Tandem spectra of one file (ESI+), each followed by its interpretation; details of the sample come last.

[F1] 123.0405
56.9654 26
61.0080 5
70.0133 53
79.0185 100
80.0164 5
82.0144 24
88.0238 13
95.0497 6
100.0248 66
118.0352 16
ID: Probably not a sample metabolite as such: magnesium adduct ion, MgC4H7N2O+. Retention 6.6 min.

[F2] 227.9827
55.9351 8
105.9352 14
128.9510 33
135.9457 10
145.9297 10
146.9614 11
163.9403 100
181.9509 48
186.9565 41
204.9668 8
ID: Likely inorganic or metal-containing ion. Retention 6.6 min.

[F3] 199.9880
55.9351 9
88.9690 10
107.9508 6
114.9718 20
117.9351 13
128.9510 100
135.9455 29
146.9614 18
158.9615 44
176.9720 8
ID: Likely inorganic or metal-containing ion. Retention 6.4 min.

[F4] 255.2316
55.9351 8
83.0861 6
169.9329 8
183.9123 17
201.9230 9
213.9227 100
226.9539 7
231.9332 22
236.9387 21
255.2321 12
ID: Fragments with one fitting formula: 83.0861 C6H11+. Retention 6.5 min.

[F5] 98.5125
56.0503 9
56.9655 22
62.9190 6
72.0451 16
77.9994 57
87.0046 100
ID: No annotation. Retention 6.5 min.

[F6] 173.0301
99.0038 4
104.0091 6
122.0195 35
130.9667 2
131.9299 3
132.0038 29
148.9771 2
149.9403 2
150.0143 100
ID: Likely inorganic or metal-containing ion. A better scan would help confirm this. Retention 6.6 min.

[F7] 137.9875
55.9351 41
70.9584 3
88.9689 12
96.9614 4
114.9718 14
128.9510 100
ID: Likely inorganic or metal-containing ion. Retention 6.6 min.

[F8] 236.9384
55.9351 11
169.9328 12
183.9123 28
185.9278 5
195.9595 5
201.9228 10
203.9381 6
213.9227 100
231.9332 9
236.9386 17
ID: Likely inorganic or metal-containing ion. Retention 6.5 min.

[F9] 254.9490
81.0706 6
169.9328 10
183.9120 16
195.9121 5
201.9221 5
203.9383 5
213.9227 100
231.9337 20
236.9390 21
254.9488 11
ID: Likely inorganic or metal-containing ion. Retention 6.5 min.

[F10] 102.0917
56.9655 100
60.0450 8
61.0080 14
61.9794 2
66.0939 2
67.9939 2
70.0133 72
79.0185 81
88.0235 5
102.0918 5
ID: Tentative composition C5H12NO+. Another ion of the same compound would help confirm this. Some main peaks are unassigned, so the spectrum may be mixed. Retention 6.4 min.

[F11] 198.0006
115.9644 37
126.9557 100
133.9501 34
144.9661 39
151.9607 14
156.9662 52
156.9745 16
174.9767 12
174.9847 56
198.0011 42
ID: Likely inorganic or metal-containing ion. Retention 6.5 min.

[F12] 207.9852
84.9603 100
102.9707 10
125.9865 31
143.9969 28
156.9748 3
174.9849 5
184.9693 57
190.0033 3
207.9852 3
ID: Likely inorganic or metal-containing ion. Retention 6.5 min.

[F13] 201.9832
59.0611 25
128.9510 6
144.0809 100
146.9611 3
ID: Likely inorganic or metal-containing ion. A better scan would help confirm this. Retention 6.5 min.

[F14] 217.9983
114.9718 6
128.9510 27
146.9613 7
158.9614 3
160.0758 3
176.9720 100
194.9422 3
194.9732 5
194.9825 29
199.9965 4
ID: Likely inorganic or metal-containing ion. Retention 6.5 min.

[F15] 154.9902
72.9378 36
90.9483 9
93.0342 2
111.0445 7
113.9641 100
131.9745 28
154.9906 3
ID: Likely inorganic or metal-containing ion. Retention 6.6 min.

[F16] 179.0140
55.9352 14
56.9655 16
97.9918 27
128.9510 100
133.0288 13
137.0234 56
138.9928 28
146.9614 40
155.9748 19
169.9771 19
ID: Likely inorganic or metal-containing ion. Retention 6.6 min.

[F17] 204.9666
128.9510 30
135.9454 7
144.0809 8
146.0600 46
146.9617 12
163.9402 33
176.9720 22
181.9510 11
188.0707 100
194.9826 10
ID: Likely inorganic or metal-containing ion. Retention 6.4 min.

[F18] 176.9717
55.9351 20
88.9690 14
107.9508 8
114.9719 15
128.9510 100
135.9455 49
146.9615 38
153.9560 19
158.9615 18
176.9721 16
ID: Likely inorganic or metal-containing ion. Retention 6.4 min.

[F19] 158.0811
70.0658 100 C4H8N+ pyrrolinium (proline/pyrrolidine immonium)
78.9977 8
97.0081 14
106.9923 57
112.0761 100 C6H10NO+ (loss of CH2O2)
116.0709 39 C5H10NO2+ (loss of C2H2O)
125.0028 77
130.0084 2
140.0706 8 C7H10NO2+ (loss of H2O)
158.0814 18 precursor
ID: Likely N-acetylproline, CC(=O)N1CCCC1C(=O)O (C7H11NO3, [M+H]+). Likely class: Carboxylic acids and derivatives. Retention 6.4 min.
Ranked candidates for C7H11NO3 [M+H]+: N-acetylproline, CC(=O)N1CCCC1C(=O)O, p=0.79; 2-acetamidopent-4-enoic acid, C=CCC(NC(C)=O)C(=O)O, p=0.03; not listed, p=0.18

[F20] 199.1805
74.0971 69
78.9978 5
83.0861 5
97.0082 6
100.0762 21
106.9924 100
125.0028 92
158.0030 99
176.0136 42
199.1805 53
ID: Likely formula C11H22N2O ([M+H]+, ion C11H23N2O+). Some main peaks are unassigned, so the spectrum may be mixed. Retention 6.5 min.

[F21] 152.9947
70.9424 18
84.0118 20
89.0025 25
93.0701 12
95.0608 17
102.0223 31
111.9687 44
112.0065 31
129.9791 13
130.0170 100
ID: No confident match or formula. Retention 6.5 min.

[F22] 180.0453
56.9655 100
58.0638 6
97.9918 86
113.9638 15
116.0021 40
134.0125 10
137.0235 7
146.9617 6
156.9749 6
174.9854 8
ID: Probably not a sample metabolite as such: calcium adduct ion, CaC6H10N3O+. Retention 6.6 min.

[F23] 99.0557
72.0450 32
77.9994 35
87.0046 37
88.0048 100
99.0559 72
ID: The ion is C4H7N2O+. A better scan would help confirm this. Retention 6.6 min.

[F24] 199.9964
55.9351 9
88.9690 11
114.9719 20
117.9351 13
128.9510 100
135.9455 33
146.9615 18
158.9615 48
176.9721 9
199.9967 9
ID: Likely inorganic or metal-containing ion. Retention 6.6 min.

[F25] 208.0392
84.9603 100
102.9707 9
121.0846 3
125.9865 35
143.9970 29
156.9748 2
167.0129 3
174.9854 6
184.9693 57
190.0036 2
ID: Probably not a sample metabolite as such: calcium adduct ion, CaC7H10N3O2+. Retention 6.5 min.

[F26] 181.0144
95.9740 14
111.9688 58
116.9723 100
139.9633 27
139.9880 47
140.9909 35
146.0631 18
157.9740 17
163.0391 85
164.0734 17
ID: Likely inorganic or metal-containing ion. Retention 6.6 min.

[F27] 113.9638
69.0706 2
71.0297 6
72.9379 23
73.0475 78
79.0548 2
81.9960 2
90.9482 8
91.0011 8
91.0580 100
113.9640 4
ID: Probably not a sample metabolite as such: iron adduct ion, FeC2H4NO+. A better scan would help confirm this. Retention 6.6 min.

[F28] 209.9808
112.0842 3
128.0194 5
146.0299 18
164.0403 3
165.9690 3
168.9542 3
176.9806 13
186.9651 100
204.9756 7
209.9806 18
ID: Likely inorganic or metal-containing ion. Retention 6.5 min.

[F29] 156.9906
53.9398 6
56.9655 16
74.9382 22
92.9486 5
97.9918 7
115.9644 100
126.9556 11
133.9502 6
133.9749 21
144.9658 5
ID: Likely inorganic or metal-containing ion. Retention 6.6 min.

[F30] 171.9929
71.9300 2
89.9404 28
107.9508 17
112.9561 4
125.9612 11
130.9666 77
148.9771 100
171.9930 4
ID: Likely inorganic or metal-containing ion. Retention 6.5 min.

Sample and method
Source: Gossypium
MS platform: Q Exactive
Preparation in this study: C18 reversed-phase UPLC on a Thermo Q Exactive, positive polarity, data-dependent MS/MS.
Material: cotton leaves
Method: C18 reversed phase UPLC, positive mode, Q Exactive
Project: Massive Cotton pos gutcontent faeces
Repository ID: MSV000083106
